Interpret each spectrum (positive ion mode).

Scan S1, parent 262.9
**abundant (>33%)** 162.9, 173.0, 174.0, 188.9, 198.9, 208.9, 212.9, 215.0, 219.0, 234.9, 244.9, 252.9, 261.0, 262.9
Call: Reads as inorganic or metal-containing ion. Observed at 453 s.

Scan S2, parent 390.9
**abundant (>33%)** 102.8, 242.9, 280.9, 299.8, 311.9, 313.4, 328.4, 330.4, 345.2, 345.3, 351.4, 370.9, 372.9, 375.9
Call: Reads as inorganic or metal-containing ion. Observed at 454 s.

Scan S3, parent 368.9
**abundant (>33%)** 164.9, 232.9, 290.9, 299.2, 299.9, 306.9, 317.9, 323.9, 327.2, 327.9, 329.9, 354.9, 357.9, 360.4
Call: Reads as inorganic or metal-containing ion. Observed at 456 s.

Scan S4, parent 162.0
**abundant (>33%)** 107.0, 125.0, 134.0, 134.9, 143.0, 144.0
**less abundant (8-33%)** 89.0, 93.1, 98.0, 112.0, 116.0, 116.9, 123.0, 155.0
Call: Reads as inorganic or metal-containing ion. Observed at 457 s.

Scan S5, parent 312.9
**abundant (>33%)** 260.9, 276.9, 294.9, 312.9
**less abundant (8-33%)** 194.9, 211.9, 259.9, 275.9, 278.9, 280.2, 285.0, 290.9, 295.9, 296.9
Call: Reads as inorganic or metal-containing ion. Observed at 460 s.

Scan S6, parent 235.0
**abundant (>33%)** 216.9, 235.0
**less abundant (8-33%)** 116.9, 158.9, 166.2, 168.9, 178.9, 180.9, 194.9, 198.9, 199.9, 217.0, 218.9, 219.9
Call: Reads as inorganic or metal-containing ion. Observed at 463 s.

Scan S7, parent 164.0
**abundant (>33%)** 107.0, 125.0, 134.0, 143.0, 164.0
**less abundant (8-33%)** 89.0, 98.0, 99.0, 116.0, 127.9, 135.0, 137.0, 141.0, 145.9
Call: Reads as inorganic or metal-containing ion. Observed at 463 s.

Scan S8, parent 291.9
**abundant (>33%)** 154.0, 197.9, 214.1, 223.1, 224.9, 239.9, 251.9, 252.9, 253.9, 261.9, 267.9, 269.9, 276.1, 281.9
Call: Reads as inorganic or metal-containing ion. Observed at 464 s.

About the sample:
MS platform: maXis
Study design: Mass spectrometry of mouse samples from a maternal immune stimulation model of autism. Samples cover feces, intestine, cecum, brain and serum, plus plant feed and control runs.
Material: plant feed
Dose: 2 mg per 100 uL
Run type: medium control
Title: Autism MIA mouse model 20140808
Tags: proteomics
